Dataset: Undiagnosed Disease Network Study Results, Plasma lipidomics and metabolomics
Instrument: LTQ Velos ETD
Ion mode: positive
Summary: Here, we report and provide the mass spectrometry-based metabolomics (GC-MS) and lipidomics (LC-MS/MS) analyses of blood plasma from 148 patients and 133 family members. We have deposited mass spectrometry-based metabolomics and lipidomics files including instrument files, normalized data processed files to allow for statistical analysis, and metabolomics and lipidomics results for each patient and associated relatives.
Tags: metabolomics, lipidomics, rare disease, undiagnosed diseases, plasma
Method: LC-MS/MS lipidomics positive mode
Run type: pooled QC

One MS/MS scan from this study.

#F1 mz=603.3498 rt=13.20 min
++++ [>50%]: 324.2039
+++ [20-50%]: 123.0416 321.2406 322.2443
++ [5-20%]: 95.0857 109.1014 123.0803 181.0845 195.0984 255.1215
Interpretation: Low-mass fragments fit 109.1014 C8H13+, 95.0857 C7H11+.
